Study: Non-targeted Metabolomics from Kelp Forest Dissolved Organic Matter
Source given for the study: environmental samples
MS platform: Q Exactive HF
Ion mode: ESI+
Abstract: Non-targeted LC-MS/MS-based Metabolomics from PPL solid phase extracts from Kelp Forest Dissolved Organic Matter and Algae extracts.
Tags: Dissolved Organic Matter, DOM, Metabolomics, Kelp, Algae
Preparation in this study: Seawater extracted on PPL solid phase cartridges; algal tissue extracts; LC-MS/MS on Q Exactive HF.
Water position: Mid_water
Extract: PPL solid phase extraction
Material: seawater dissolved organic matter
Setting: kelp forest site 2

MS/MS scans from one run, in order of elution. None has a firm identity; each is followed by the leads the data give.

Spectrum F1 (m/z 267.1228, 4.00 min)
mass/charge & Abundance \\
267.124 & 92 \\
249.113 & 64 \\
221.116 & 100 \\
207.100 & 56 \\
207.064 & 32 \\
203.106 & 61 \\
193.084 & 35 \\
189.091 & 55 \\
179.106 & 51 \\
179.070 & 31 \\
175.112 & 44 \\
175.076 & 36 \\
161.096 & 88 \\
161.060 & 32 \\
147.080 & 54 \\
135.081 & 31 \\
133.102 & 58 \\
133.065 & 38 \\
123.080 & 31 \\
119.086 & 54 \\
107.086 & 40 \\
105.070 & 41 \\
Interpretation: The ion is C14H19O5+.
Ranked candidates for C14H18O5 [M+H]+: CC1C(=O)OC2C(=O)C3(CCC(=O)O3)C(C)CCC12 10%; other 90%
Fragment ions: 105.070 C8H9+; 107.086 C8H11+; 119.086 C9H11+; 123.080 C8H11O+; 133.065 C9H9O+; 133.102 C10H13+; 135.081 C9H11O+; 147.080 C10H11O+; 161.060 C10H9O2+; 161.096 C11H13O+; 175.076 C11H11O2+ loss of C3H8O3; 175.112 C12H15O+ loss of C2H4O4; 179.070 C10H11O3+ loss of C4H8O2; 179.106 C11H15O2+ loss of C3H4O3; 189.091 C12H13O2+ loss of C2H6O3; 249.113 C14H17O4+ loss of H2O; 267.124 C14H19O5+ precursor

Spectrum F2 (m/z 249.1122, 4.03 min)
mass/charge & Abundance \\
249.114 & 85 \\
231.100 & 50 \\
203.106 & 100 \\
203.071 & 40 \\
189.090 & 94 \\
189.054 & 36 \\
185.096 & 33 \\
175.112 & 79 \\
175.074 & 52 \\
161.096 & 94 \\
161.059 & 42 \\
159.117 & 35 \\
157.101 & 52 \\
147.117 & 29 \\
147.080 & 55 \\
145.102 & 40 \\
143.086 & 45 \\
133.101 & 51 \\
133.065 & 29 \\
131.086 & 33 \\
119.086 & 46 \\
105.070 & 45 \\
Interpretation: Neutral losses: C2H6O to 203.071, C2H4O2 to 189.090, CH2O2 + H2O to 185.096, C2H2O3 to 175.112. Low-mass fragments fit 161.096 C11H13O+, 159.117 C12H15+, 157.101 C12H13+, 147.117 C11H15+, 145.102 C11H13+, 143.086 C11H11+, 133.101 C10H13+, 131.086 C10H11+, 119.086 C9H11+, 105.070 C8H9+.

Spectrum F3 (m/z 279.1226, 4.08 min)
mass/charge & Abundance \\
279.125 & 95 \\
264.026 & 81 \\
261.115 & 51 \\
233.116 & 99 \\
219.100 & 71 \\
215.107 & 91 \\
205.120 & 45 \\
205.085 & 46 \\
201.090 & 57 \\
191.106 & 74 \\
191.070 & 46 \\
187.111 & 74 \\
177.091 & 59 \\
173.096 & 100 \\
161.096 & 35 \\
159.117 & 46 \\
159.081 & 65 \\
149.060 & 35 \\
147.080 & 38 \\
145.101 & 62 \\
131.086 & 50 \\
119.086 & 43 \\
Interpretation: Neutral losses: CH2O2 + H2O to 215.107, C5H8O4 to 147.080. Low-mass fragments fit 159.117 C12H15+, 147.080 C10H11O+, 145.101 C11H13+, 131.086 C10H11+, 119.086 C9H11+.

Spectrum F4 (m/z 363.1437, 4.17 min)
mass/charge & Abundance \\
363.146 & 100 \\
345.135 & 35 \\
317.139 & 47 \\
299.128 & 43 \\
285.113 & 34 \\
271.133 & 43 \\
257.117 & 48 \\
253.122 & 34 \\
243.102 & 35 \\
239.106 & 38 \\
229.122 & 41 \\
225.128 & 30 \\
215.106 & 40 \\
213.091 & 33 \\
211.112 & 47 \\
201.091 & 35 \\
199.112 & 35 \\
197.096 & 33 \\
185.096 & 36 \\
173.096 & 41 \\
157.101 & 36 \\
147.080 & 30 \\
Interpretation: Ion C19H23O7+, likely [M+H]+ of C19H22O7; structure open.
Ranked candidates for C19H22O7 [M+H]+: Nagilactone C, CC(C)c1oc(=O)cc2c1C(O)C1OC(=O)C3(C)C(O)C4OC4C2(C)C13 12%; other 88%
Fragment ions: 147.080 C10H11O+; 157.101 C12H13+; 173.096 C12H13O+; 185.096 C13H13O+; 197.096 C14H13O+; 199.112 C14H15O+; 201.091 C13H13O2+; 211.112 C15H15O+; 213.091 C14H13O2+; 225.128 C16H17O+; 229.122 C15H17O2+; 239.106 C16H15O2+; 243.102 C15H15O3+; 257.117 C16H17O3+; 271.133 C17H19O3+ loss of C2H4O4; 285.113 C17H17O4+ loss of C2H6O3; 299.128 C18H19O4+ loss of CH2O2 + H2O; 317.139 C18H21O5+ loss of CH2O2; 345.135 C19H21O6+ loss of H2O; 363.146 C19H23O7+ precursor

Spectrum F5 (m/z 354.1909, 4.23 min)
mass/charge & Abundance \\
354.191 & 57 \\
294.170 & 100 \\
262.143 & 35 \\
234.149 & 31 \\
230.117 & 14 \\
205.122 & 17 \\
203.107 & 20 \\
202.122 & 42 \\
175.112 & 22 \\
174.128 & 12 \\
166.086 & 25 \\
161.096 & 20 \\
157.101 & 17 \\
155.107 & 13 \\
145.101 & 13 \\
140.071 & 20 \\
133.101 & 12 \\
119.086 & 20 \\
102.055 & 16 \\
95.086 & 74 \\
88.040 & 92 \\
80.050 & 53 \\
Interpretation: Ion C18H28NO6+, likely [M+H]+ of C18H27NO6; structure open.
Ranked candidates for C18H27NO6 [M+H]+: COC(=O)CC1C(C(C)=CC=CC(C)C(=O)OC)CNC1C(=O)OC (in silico) 14%; other 86%
Fragment ions: 80.050 C5H6N+; 88.040 C3H6NO2+; 95.086 C7H11+; 102.055 C4H8NO2+; 119.086 C9H11+; 133.101 C10H13+; 140.071 C7H10NO2+; 145.101 C11H13+; 155.107 C9H15O2+; 157.101 C12H13+; 161.096 C11H13O+; 166.086 C9H12NO2+; 174.128 C12H16N+; 175.112 C12H15O+; 202.122 C13H16NO+; 203.107 C13H15O2+; 205.122 C13H17O2+; 234.149 C14H20NO2+; 354.191 C18H28NO6+ precursor

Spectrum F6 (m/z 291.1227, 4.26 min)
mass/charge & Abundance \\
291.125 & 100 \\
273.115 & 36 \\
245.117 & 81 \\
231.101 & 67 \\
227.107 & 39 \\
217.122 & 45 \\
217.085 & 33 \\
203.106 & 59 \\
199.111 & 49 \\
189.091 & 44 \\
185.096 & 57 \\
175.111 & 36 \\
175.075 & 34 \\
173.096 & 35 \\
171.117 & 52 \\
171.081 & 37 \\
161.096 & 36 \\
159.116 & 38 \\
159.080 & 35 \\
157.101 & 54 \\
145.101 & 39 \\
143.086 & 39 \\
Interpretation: Neutral losses: CH2O2 to 245.117, CH2O2 + H2O to 227.107, C2H2O3 to 217.122, C5H8O4 to 159.080. Low-mass fragments fit 171.117 C13H15+, 157.101 C12H13+, 145.101 C11H13+, 143.086 C11H11+.

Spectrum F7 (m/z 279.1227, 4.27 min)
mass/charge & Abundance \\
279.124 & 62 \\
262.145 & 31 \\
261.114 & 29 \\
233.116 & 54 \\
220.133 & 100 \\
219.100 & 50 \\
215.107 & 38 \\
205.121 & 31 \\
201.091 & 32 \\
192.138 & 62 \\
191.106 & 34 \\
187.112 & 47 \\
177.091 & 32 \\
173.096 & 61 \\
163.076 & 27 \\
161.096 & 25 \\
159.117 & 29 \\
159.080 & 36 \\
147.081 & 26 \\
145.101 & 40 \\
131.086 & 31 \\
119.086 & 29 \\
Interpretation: Ion C15H19O5+, likely [M+H]+ of C15H18O5; structure open.
Fragment ions: 119.086 C9H11+; 131.086 C10H11+; 145.101 C11H13+; 147.081 C10H11O+; 159.080 C11H11O+; 159.117 C12H15+; 161.096 C11H13O+; 163.076 C10H11O2+; 173.096 C12H13O+; 177.091 C11H13O2+; 187.112 C13H15O+ loss of C2H4O4; 191.106 C12H15O2+ loss of C3H4O3; 201.091 C13H13O2+ loss of C2H6O3; 215.107 C14H15O2+ loss of CH2O2 + H2O; 279.124 C15H19O5+ precursor

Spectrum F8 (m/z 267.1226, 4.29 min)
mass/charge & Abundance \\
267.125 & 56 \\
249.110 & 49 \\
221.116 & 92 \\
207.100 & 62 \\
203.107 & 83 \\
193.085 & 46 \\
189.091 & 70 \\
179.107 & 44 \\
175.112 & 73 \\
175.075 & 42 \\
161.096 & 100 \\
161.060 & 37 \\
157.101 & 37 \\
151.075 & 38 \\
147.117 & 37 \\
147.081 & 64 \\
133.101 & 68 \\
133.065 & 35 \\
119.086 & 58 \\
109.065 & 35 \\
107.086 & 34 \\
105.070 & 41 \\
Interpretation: Ion C14H19O5+, likely [M+H]+ of C14H18O5; structure open.
Ranked candidates for C14H18O5 [M+H]+: CC1C(=O)OC2C(=O)C3(CCC(=O)O3)C(C)CCC12 18%; other 82%
Fragment ions: 105.070 C8H9+; 107.086 C8H11+; 109.065 C7H9O+; 119.086 C9H11+; 133.065 C9H9O+; 133.101 C10H13+; 147.081 C10H11O+; 147.117 C11H15+; 151.075 C9H11O2+; 157.101 C12H13+; 161.060 C10H9O2+; 161.096 C11H13O+; 175.075 C11H11O2+ loss of C3H8O3; 175.112 C12H15O+ loss of C2H4O4; 179.107 C11H15O2+ loss of C3H4O3; 189.091 C12H13O2+ loss of C2H6O3; 203.107 C13H15O2+ loss of CH2O2 + H2O; 267.125 C14H19O5+ precursor

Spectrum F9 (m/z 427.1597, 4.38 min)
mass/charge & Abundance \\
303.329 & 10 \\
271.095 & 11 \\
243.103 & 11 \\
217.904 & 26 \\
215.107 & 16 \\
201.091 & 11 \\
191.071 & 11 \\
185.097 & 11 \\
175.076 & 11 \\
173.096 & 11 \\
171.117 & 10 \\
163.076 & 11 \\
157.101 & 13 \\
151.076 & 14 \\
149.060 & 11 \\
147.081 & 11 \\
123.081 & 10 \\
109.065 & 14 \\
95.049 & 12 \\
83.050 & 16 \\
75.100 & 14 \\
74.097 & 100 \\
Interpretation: Ion formula probably C20H27O10+. A better scan would help confirm this.
Fragment ions: 83.050 C5H7O+; 95.049 C6H7O+; 109.065 C7H9O+; 123.081 C8H11O+; 147.081 C10H11O+; 149.060 C9H9O2+; 151.076 C9H11O2+; 157.101 C12H13+; 163.076 C10H11O2+; 171.117 C13H15+; 173.096 C12H13O+; 175.076 C11H11O2+; 185.097 C13H13O+; 191.071 C11H11O3+; 201.091 C13H13O2+; 215.107 C14H15O2+

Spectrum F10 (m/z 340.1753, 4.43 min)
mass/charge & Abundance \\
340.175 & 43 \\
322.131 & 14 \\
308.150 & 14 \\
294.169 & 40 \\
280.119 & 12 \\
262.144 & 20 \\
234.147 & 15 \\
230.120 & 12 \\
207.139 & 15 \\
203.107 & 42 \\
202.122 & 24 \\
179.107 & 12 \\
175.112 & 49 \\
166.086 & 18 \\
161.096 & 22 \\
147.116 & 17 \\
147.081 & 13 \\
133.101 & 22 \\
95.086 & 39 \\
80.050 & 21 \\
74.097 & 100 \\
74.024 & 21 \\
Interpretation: Ion C17H26NO6+, likely [M+H]+ of C17H25NO6; structure open. Class: Carboxylic acids and derivatives.
Fragment ions: 74.024 C2H4NO2+; 74.097 C4H12N+; 80.050 C5H6N+; 95.086 C7H11+; 133.101 C10H13+; 147.081 C10H11O+; 161.096 C11H13O+; 166.086 C9H12NO2+; 175.112 C12H15O+; 179.107 C11H15O2+; 202.122 C13H16NO+; 203.107 C13H15O2+; 207.139 C13H19O2+; 262.144 C15H20NO3+ loss of C2H6O3; 280.119 C14H18NO5+ loss of C3H8O; 308.150 C16H22NO5+ loss of CH4O; 340.175 C17H26NO6+ precursor

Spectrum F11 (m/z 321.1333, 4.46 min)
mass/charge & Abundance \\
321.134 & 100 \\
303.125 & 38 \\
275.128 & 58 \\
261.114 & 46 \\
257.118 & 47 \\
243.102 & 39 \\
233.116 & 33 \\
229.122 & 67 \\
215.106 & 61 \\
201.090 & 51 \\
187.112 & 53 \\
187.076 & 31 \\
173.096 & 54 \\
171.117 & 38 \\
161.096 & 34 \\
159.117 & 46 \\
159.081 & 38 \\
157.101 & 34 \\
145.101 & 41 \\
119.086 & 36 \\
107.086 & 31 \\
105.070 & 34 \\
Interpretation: Ion C17H21O6+, likely [M+H]+ of C17H20O6; structure open.
Fragment ions: 105.070 C8H9+; 107.086 C8H11+; 119.086 C9H11+; 145.101 C11H13+; 157.101 C12H13+; 159.081 C11H11O+; 159.117 C12H15+; 161.096 C11H13O+; 171.117 C13H15+; 173.096 C12H13O+; 187.076 C12H11O2+; 187.112 C13H15O+; 215.106 C14H15O2+; 229.122 C15H17O2+ loss of C2H4O4; 243.102 C15H15O3+ loss of C2H6O3; 257.118 C16H17O3+ loss of CH2O2 + H2O; 275.128 C16H19O4+ loss of CH2O2; 321.134 C17H21O6+ precursor

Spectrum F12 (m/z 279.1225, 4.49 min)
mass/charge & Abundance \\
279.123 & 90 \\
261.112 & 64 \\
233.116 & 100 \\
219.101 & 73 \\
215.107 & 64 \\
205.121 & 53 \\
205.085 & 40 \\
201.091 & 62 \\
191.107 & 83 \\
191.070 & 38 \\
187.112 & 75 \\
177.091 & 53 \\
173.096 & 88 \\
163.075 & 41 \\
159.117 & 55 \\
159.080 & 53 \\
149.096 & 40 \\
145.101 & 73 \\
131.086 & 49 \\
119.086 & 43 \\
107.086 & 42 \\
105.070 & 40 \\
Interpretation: The ion is C15H19O5+.
Fragment ions: 105.070 C8H9+; 107.086 C8H11+; 119.086 C9H11+; 131.086 C10H11+; 145.101 C11H13+; 149.096 C10H13O+; 159.080 C11H11O+; 159.117 C12H15+; 163.075 C10H11O2+; 173.096 C12H13O+; 177.091 C11H13O2+; 187.112 C13H15O+ loss of C2H4O4; 191.107 C12H15O2+ loss of C3H4O3; 201.091 C13H13O2+ loss of C2H6O3; 215.107 C14H15O2+ loss of CH2O2 + H2O; 261.112 C15H17O4+ loss of H2O; 279.123 C15H19O5+ precursor

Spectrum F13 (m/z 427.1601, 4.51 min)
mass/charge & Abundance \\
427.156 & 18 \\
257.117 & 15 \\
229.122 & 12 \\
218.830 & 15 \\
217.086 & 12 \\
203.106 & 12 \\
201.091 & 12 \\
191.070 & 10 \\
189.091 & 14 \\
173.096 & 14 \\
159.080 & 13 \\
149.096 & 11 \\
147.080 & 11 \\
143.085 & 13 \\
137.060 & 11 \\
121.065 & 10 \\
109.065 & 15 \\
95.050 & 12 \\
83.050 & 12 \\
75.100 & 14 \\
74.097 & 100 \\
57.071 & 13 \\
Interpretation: Ion formula probably C20H27O10+.
Ranked candidates for C20H26O10 [M+H]+: spicigeroide, CC(=O)OC(C)C(OC(C)=O)C(OC(C)=O)C(C=CC1CC=CC(=O)O1)OC(C)=O 18%; other 82%
Fragment ions: 57.071 C4H9+; 83.050 C5H7O+; 95.050 C6H7O+; 109.065 C7H9O+; 121.065 C8H9O+; 137.060 C8H9O2+; 143.085 C11H11+; 147.080 C10H11O+; 149.096 C10H13O+; 159.080 C11H11O+; 173.096 C12H13O+; 189.091 C12H13O2+; 191.070 C11H11O3+; 201.091 C13H13O2+; 203.106 C13H15O2+; 217.086 C13H13O3+; 229.122 C15H17O2+; 257.117 C16H17O3+

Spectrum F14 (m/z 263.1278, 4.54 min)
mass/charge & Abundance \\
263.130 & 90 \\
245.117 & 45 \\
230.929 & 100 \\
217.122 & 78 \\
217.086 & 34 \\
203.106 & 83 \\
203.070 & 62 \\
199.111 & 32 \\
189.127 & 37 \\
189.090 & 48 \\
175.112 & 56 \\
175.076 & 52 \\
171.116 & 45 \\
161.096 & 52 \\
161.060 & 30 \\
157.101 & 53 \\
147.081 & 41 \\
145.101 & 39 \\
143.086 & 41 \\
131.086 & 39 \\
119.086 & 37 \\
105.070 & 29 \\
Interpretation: The ion is C15H19O4+.
Fragment ions: 105.070 C8H9+; 119.086 C9H11+; 131.086 C10H11+; 143.086 C11H11+; 145.101 C11H13+; 147.081 C10H11O+; 157.101 C12H13+; 161.060 C10H9O2+; 161.096 C11H13O+; 171.116 C13H15+ loss of C2H4O4; 175.076 C11H11O2+ loss of C4H8O2; 175.112 C12H15O+ loss of C3H4O3; 189.127 C13H17O+ loss of C2H2O3; 199.111 C14H15O+ loss of CH2O2 + H2O; 203.070 C12H11O3+ loss of C3H8O; 203.106 C13H15O2+ loss of C2H4O2; 217.086 C13H13O3+ loss of C2H6O; 217.122 C14H17O2+ loss of CH2O2; 245.117 C15H17O3+ loss of H2O; 263.130 C15H19O4+ precursor

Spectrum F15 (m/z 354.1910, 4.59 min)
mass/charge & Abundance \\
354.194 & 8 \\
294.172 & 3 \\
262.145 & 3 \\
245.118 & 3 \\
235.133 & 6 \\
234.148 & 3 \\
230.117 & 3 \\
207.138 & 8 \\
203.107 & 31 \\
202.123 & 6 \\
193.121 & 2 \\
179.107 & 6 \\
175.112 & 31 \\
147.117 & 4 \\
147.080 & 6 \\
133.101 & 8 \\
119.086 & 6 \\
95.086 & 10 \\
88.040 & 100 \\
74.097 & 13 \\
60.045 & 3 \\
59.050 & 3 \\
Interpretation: The ion is C18H28NO6+. A better scan would help confirm this.
Fragment ions: 74.097 C4H12N+; 88.040 C3H6NO2+; 95.086 C7H11+; 119.086 C9H11+; 133.101 C10H13+; 147.080 C10H11O+; 147.117 C11H15+; 175.112 C12H15O+; 179.107 C11H15O2+; 202.123 C13H16NO+; 203.107 C13H15O2+; 207.138 C13H19O2+; 235.133 C14H19O3+; 354.194 C18H28NO6+ precursor

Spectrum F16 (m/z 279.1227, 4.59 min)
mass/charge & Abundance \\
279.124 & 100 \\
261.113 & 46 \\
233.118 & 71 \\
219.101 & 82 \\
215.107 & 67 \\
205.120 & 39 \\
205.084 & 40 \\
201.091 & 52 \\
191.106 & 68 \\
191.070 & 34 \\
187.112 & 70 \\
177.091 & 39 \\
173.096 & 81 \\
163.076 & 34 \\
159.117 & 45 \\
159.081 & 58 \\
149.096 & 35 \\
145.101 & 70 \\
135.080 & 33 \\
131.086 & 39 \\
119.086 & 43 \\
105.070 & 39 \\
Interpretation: The ion is C15H19O5+.
Fragment ions: 105.070 C8H9+; 119.086 C9H11+; 131.086 C10H11+; 135.080 C9H11O+; 145.101 C11H13+; 149.096 C10H13O+; 159.081 C11H11O+; 159.117 C12H15+; 163.076 C10H11O2+; 173.096 C12H13O+; 177.091 C11H13O2+; 187.112 C13H15O+ loss of C2H4O4; 191.070 C11H11O3+ loss of C4H8O2; 191.106 C12H15O2+ loss of C3H4O3; 201.091 C13H13O2+ loss of C2H6O3; 215.107 C14H15O2+ loss of CH2O2 + H2O; 233.118 C14H17O3+ loss of CH2O2; 261.113 C15H17O4+ loss of H2O; 279.124 C15H19O5+ precursor

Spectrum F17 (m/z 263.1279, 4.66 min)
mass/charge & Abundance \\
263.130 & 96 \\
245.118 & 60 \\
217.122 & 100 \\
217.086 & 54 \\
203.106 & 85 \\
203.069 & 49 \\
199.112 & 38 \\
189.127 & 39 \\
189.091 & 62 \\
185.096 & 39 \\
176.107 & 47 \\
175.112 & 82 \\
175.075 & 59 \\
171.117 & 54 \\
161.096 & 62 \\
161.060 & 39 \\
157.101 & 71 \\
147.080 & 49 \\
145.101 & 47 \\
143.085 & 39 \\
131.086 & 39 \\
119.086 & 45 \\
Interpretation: Ion C15H19O4+, likely [M+H]+ of C15H18O4; structure open.
Fragment ions: 119.086 C9H11+; 131.086 C10H11+; 143.085 C11H11+; 145.101 C11H13+; 147.080 C10H11O+; 157.101 C12H13+; 161.060 C10H9O2+; 161.096 C11H13O+; 171.117 C13H15+ loss of C2H4O4; 175.075 C11H11O2+ loss of C4H8O2; 175.112 C12H15O+ loss of C3H4O3; 185.096 C13H13O+ loss of C2H6O3; 189.091 C12H13O2+ loss of C3H6O2; 189.127 C13H17O+ loss of C2H2O3; 199.112 C14H15O+ loss of CH2O2 + H2O; 217.086 C13H13O3+ loss of C2H6O; 217.122 C14H17O2+ loss of CH2O2; 245.118 C15H17O3+ loss of H2O; 263.130 C15H19O4+ precursor

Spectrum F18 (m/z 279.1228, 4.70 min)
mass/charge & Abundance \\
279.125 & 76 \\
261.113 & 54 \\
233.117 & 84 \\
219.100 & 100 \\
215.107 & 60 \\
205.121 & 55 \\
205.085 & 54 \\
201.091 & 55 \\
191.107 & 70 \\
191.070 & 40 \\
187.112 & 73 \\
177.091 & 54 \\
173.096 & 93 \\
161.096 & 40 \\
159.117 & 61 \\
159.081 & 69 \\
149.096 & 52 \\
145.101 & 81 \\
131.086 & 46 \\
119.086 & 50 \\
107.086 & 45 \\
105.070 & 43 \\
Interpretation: The ion is C15H19O5+.
Fragment ions: 105.070 C8H9+; 107.086 C8H11+; 119.086 C9H11+; 131.086 C10H11+; 145.101 C11H13+; 149.096 C10H13O+; 159.081 C11H11O+; 159.117 C12H15+; 161.096 C11H13O+; 173.096 C12H13O+; 177.091 C11H13O2+; 187.112 C13H15O+ loss of C2H4O4; 191.107 C12H15O2+ loss of C3H4O3; 201.091 C13H13O2+ loss of C2H6O3; 215.107 C14H15O2+ loss of CH2O2 + H2O; 233.117 C14H17O3+ loss of CH2O2; 261.113 C15H17O4+ loss of H2O; 279.125 C15H19O5+ precursor

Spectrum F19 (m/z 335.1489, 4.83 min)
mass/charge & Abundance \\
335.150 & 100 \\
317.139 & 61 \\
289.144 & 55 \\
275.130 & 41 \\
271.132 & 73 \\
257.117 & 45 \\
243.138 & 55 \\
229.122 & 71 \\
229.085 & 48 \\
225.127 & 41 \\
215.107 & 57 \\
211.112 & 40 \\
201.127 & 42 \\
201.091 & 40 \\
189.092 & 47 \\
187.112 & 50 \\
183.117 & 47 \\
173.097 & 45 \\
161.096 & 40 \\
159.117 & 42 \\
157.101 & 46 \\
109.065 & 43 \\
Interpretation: The ion is C18H23O6+.
Fragment ions: 109.065 C7H9O+; 157.101 C12H13+; 159.117 C12H15+; 161.096 C11H13O+; 173.097 C12H13O+; 183.117 C14H15+; 187.112 C13H15O+; 189.092 C12H13O2+; 201.091 C13H13O2+; 201.127 C14H17O+; 211.112 C15H15O+; 215.107 C14H15O2+; 225.127 C16H17O+; 229.122 C15H17O2+; 243.138 C16H19O2+ loss of C2H4O4; 257.117 C16H17O3+ loss of C2H6O3; 289.144 C17H21O4+ loss of CH2O2; 317.139 C18H21O5+ loss of H2O; 335.150 C18H23O6+ precursor

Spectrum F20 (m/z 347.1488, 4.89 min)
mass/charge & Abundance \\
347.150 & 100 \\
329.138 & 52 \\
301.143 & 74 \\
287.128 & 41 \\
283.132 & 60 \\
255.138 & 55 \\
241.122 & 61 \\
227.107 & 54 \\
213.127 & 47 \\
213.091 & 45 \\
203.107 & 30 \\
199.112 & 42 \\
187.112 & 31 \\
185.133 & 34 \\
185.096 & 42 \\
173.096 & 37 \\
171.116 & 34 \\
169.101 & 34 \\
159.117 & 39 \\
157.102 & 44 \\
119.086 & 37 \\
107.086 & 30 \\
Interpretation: Ion C19H23O6+, likely [M+H]+ of C19H22O6; structure open.
Fragment ions: 107.086 C8H11+; 119.086 C9H11+; 157.102 C12H13+; 159.117 C12H15+; 169.101 C13H13+; 173.096 C12H13O+; 185.096 C13H13O+; 185.133 C14H17+; 187.112 C13H15O+; 199.112 C14H15O+; 203.107 C13H15O2+; 213.091 C14H13O2+; 213.127 C15H17O+; 227.107 C15H15O2+; 241.122 C16H17O2+; 255.138 C17H19O2+ loss of C2H4O4; 287.128 C17H19O4+ loss of C2H4O2; 329.138 C19H21O5+ loss of H2O; 347.150 C19H23O6+ precursor

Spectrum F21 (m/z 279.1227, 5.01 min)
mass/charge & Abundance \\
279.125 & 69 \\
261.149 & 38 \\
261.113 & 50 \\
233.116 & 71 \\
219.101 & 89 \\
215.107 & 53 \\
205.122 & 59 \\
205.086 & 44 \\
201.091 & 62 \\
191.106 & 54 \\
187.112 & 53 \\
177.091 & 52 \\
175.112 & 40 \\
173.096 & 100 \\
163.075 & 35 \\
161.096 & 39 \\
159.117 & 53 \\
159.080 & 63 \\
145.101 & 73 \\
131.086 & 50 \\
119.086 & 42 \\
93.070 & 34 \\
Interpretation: Neutral losses: H2O to 261.113, CH2O2 + H2O to 215.107, C2H2O3 to 205.122. Low-mass fragments fit 161.096 C11H13O+, 159.117 C12H15+, 159.080 C11H11O+, 145.101 C11H13+, 131.086 C10H11+, 119.086 C9H11+, 93.070 C7H9+.

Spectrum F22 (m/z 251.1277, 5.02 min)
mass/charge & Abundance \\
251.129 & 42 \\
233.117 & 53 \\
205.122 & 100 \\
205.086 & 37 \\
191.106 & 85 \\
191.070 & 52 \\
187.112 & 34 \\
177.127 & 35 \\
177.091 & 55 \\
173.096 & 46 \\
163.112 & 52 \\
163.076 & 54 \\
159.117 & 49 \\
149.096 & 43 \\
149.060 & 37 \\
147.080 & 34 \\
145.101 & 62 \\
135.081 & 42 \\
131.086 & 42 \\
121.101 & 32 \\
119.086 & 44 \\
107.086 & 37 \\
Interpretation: Ion C14H19O4+, likely [M+H]+ of C14H18O4; structure open.
Fragment ions: 107.086 C8H11+; 119.086 C9H11+; 121.101 C9H13+; 131.086 C10H11+; 135.081 C9H11O+; 145.101 C11H13+; 147.080 C10H11O+; 149.060 C9H9O2+; 149.096 C10H13O+; 159.117 C12H15+ loss of C2H4O4; 163.076 C10H11O2+ loss of C4H8O2; 163.112 C11H15O+ loss of C3H4O3; 173.096 C12H13O+ loss of C2H6O3; 177.091 C11H13O2+ loss of C3H6O2; 177.127 C12H17O+ loss of C2H2O3; 187.112 C13H15O+ loss of CH2O2 + H2O; 191.070 C11H11O3+ loss of C3H8O; 191.106 C12H15O2+ loss of C2H4O2; 205.086 C12H13O3+ loss of C2H6O; 205.122 C13H17O2+ loss of CH2O2; 233.117 C14H17O3+ loss of H2O; 251.129 C14H19O4+ precursor
